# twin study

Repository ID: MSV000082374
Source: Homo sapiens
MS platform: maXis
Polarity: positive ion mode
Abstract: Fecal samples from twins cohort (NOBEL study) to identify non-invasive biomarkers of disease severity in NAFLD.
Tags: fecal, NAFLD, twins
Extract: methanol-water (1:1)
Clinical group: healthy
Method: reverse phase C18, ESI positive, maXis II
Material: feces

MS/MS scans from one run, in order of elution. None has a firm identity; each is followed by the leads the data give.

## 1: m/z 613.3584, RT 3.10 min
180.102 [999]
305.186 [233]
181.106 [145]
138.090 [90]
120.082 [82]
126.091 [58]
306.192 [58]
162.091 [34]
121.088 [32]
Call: Tentative composition C33H49N4O7+.
Peak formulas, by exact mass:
- 305.186: C17H25N2O3+
- 180.102: C10H14NO2+
- 138.090: C8H12NO+
- 126.091: C7H12NO+

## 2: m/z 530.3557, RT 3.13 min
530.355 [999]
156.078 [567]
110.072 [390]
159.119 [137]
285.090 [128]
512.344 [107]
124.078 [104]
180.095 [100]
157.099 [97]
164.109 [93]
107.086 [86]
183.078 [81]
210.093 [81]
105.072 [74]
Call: [M+H]+ of C30H47N3O5; a weak lead is His-CDCA, CC(CCC(=O)NC(Cc1cnc[nH]1)C(=O)O)C1CCC2C3C(O)CC4CC(O)CCC4(C)C3CCC12C or something close to it. A better scan would help confirm this.
Peak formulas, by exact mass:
- 530.355: precursor
- 512.344: C30H46N3O4+
- 285.090: C20H13O2+
- 183.078: C11H9N3+•
- 107.086: C8H11+

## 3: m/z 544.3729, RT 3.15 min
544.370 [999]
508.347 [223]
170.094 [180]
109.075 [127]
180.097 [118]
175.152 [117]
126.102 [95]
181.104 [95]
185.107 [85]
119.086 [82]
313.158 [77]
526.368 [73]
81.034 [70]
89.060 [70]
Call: Low-mass fragments fit 119.086 C9H11+, 109.075 C6H9N2+, 89.060 C4H9O2+, 81.034 C5H5O+. No confident formula. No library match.

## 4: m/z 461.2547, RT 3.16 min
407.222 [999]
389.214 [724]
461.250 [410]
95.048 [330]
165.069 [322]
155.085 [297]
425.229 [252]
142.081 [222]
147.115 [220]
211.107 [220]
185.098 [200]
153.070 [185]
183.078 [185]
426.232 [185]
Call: Tentative composition C26H37O7+. A better scan would help confirm this.

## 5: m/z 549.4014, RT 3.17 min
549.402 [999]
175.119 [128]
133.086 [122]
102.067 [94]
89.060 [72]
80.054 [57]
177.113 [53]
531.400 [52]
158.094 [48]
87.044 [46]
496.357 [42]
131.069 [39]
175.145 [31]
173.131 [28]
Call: Likely Arg-UDCA, CC(CCC(=O)NC(CCCNC(=N)N)C(=O)O)C1CCC2C3C(O)CC4CC(O)CCC4(C)C3CCC12C or a close isomer (C30H52N4O5, [M+H]+). A better scan would help confirm this.
Possible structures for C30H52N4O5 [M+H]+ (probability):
- 0.35 Arg-UDCA, CC(CCC(=O)NC(CCCNC(=N)N)C(=O)O)C1CCC2C3C(O)CC4CC(O)CCC4(C)C3CCC12C
- 0.08 Arg-DCA, CC(CCC(=O)NC(CCCNC(=N)N)C(=O)O)C1CCC2C3CCC4CC(O)CCC4(C)C3CC(O)C12C
- 0.57 not listed
Peak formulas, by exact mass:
- 549.402: precursor
- 496.357: C26H48N4O5+•
- 175.119: C6H15N4O2+
- 173.131: C13H17+
- 131.069: C6H11O3+
- 87.044: C4H7O2+

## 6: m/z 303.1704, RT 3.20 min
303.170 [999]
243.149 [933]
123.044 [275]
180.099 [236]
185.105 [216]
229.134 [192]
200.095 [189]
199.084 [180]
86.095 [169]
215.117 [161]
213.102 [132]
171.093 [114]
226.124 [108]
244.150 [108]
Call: Tentative composition C17H23N2O3+.
Peak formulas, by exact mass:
- 303.170: precursor
- 243.149: C15H19N2O+
- 229.134: C14H17N2O+
- 215.117: C13H15N2O+
- 213.102: C13H13N2O+
- 200.095: C12H12N2O+•
- 123.044: C7H7O2+
- 86.095: C5H12N+

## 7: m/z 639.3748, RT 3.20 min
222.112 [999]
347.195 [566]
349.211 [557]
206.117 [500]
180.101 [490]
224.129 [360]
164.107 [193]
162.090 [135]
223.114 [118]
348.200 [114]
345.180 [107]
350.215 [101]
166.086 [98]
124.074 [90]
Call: Tentative composition C35H51N4O7+.
Peak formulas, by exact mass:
- 349.211: C19H29N2O4+
- 347.195: C19H27N2O4+
- 345.180: C19H25N2O4+
- 224.129: C15H16N2+•
- 222.112: C12H16NO3+
- 206.117: C12H16NO2+
- 180.101: C10H14NO2+
- 166.086: C9H12NO2+
- 164.107: C10H14NO+
- 162.090: C10H12NO+
- 124.074: C7H10NO+

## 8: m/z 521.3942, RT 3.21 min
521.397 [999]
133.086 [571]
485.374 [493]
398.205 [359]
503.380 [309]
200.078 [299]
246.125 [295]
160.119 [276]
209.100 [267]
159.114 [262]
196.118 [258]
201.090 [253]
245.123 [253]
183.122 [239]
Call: Tentative composition C30H53N2O5+.
Peak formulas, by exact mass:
- 521.397: precursor
- 503.380: C30H51N2O4+
- 485.374: C30H49N2O3+
- 246.125: C15H18O3+•
- 201.090: C13H13O2+
- 200.078: C8H12N2O4+•
- 196.118: C7H18NO5+

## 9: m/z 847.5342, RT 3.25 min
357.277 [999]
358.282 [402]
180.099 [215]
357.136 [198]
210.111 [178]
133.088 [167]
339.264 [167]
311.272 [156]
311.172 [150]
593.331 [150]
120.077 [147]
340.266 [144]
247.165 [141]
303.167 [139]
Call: No confident formula. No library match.

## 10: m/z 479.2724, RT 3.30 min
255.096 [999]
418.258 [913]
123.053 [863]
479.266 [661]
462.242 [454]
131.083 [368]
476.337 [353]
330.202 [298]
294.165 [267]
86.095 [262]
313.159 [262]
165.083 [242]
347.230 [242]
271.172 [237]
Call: Precursor loses C5H8O4 to 347.230. No confident formula. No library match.

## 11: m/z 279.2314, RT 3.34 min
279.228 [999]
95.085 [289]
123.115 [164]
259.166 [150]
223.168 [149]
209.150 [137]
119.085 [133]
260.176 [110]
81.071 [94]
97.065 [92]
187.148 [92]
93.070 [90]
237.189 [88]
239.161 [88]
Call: Precursor loses C4H8 to 223.168. Low-mass fragments fit 119.085 C9H11+, 95.085 C7H11+, 93.070 C7H9+, 81.071 C6H9+. No confident formula. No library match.

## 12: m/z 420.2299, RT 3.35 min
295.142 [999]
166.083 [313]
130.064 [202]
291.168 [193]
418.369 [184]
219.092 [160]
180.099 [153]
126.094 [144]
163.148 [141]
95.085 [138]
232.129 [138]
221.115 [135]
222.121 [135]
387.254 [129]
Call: Tentative composition C25H30N3O3+. A better scan would help confirm this.
Peak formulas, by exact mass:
- 295.142: C18H19N2O2+
- 291.168: C16H23N2O3+
- 222.121: C11H16N3O2+
- 219.092: C15H11N2+
- 163.148: C12H19+
- 130.064: C9H8N+
- 95.085: C7H11+

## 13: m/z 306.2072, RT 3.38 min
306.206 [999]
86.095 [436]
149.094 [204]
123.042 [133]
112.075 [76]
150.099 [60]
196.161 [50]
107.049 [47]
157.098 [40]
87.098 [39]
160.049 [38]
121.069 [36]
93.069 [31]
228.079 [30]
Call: Tentative composition C18H28NO3+.
Peak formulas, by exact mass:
- 306.206: precursor
- 112.075: C6H10NO+
- 107.049: C7H7O+
- 93.069: C7H9+
- 86.095: C5H12N+

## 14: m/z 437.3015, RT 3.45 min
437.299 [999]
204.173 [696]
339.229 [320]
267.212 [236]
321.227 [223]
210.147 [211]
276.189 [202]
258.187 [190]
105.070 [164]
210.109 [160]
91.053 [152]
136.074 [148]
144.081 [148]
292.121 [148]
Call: Low-mass fragments fit 144.081 C10H10N+, 105.070 C8H9+. No confident formula. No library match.

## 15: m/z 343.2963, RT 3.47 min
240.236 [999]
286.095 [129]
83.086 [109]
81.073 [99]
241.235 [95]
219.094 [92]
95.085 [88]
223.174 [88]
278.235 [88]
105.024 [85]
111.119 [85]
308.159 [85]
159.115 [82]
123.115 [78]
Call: Ion formula C19H39N2O3+; adduct and structure open. Some main peaks are unassigned, so the spectrum may be mixed.

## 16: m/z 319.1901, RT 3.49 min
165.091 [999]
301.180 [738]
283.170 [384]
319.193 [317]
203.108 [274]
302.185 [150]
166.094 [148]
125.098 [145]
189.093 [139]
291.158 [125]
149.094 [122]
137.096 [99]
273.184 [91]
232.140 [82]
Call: Ion C19H27O4+, likely [M+H]+ of C19H26O4; structure open.
Possible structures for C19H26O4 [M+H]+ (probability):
- 0.11 Cc1c(C)c2c(c(C)c1O)C=CC(C)(CCCC(C)C(=O)O)O2 (in silico)
- 0.89 not listed
Peak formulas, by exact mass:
- 301.180: C19H25O3+
- 291.158: C17H23O4+
- 283.170: C19H23O2+
- 273.184: C18H25O2+
- 165.091: C10H13O2+
- 137.096: C9H13O+

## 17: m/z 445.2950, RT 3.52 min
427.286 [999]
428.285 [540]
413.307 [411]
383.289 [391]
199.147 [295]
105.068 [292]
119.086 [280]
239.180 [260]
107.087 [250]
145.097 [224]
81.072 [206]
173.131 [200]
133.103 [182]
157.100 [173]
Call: Low-mass fragments fit 119.086 C9H11+. No confident formula. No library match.

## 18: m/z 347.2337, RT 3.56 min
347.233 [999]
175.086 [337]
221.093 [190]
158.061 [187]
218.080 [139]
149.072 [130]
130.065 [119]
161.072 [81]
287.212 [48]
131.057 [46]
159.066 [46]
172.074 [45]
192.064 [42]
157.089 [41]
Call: Ion formula C20H31N2O3+; adduct and structure open. A better scan would help confirm this.
Peak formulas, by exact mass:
- 347.233: precursor
- 287.212: C18H27N2O+
- 221.093: C11H13N2O3+
- 218.080: C12H12NO3+
- 192.064: C10H10NO3+
- 175.086: C10H11N2O+
- 157.089: C11H11N+•
- 130.065: C9H8N+

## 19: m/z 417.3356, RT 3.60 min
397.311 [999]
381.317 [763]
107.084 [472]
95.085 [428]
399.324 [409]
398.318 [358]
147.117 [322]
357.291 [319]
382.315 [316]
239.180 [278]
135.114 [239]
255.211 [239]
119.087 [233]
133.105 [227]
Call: Ion formula C27H45O3+; adduct and structure open.
Peak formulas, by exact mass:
- 399.324: C27H43O2+
- 398.318: C27H42O2+•
- 381.317: C27H41O+
- 255.211: C19H27+
- 147.117: C11H15+
- 107.084: C8H11+
- 95.085: C7H11+

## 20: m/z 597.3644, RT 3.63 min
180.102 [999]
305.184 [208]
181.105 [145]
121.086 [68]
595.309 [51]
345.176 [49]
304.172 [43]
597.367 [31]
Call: [M+H]+ of C33H48N4O6; best candidate, uncertain: Stercobilinogen, CCC1C(=O)NC(Cc2[nH]c(Cc3[nH]c(CC4NC(=O)C(C)C4CC)c(C)c3CCC(=O)O)c(CCC(=O)O)c2C)C1C.
Possible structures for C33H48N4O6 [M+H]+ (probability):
- 0.68 Stercobilinogen, CCC1C(=O)NC(Cc2[nH]c(Cc3[nH]c(CC4NC(=O)C(C)C4CC)c(C)c3CCC(=O)O)c(CCC(=O)O)c2C)C1C
- 0.32 not listed
Peak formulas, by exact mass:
- 597.367: precursor
- 345.176: C14H25N4O6+
- 305.184: C17H25N2O3+
- 180.102: C10H14NO2+
- 121.086: C5H13O3+

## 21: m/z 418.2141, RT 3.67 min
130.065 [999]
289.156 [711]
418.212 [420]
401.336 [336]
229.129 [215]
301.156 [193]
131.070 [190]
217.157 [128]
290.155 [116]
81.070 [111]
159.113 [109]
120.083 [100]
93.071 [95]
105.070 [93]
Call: Tentative composition C25H28N3O3+. A better scan would help confirm this.
Possible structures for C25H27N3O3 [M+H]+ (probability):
- 0.21 OC1CCC(Cc2cc(-c3ccccc3)on2)OC1CNCc1c[nH]c2ccccc12
- 0.79 not listed
Peak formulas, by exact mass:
- 418.212: precursor
- 289.156: C16H21N2O3+
- 217.157: C15H21O+
- 159.113: C7H15N2O2+
- 130.065: C9H8N+
- 105.070: C8H9+
- 81.070: C6H9+

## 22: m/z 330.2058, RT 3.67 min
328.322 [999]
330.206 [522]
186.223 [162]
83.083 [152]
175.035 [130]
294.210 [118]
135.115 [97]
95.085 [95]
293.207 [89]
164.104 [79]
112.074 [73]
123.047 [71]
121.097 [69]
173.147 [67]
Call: Tentative composition C20H28NO3+. Some main peaks are unassigned, so the spectrum may be mixed.

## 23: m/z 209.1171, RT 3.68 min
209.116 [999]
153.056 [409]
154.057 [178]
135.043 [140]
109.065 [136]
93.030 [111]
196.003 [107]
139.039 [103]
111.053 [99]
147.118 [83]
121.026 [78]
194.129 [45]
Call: Ion C12H17O3+, likely [M+H]+ of C12H16O3; structure open.

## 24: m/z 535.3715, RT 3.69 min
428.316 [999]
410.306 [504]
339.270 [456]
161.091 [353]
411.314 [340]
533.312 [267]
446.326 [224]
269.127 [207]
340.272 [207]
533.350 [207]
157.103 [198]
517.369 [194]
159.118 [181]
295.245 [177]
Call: Low-mass fragments fit 161.091 C6H13N2O3+. No confident formula. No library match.

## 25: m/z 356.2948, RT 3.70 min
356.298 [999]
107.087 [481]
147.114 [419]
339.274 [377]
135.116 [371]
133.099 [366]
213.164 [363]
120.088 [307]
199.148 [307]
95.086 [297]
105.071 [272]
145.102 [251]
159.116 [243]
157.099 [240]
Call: Low-mass fragments fit 159.116 C12H15+, 145.102 C11H13+, 95.086 C7H11+. No confident formula. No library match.

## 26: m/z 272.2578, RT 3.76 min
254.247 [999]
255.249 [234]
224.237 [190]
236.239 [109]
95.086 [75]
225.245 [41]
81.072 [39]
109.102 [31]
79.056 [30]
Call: Ion formula C16H34NO2+; adduct and structure open. A better scan would help confirm this.
Peak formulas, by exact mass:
- 254.247: C16H32NO+
- 224.237: C15H30N+
- 95.086: C7H11+

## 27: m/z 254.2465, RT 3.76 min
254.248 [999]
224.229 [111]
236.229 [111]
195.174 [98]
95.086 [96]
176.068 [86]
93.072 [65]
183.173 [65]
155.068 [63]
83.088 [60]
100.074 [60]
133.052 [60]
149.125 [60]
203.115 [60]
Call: Ion formula C16H32NO+; adduct and structure open. A better scan would help confirm this.

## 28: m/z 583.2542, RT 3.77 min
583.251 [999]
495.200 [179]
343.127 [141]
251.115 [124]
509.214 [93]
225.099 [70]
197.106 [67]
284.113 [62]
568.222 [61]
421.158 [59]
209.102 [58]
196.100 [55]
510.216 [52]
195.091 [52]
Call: Tentative composition C33H35N4O6+.
Peak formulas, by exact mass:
- 583.251: precursor
- 510.216: C31H30N2O5+•
- 509.214: C30H29N4O4+
- 495.200: C29H27N4O4+
- 343.127: C18H19N2O5+
- 284.113: C13H18NO6+
- 225.099: C9H13N4O3+
- 197.106: C13H13N2+
- 196.100: C13H12N2+•
- 195.091: C13H11N2+

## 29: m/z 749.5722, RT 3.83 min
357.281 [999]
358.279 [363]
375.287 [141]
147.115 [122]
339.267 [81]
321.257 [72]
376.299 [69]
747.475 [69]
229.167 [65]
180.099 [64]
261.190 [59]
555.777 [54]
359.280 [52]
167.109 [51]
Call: Ion formula C48H77O6+; adduct and structure open.
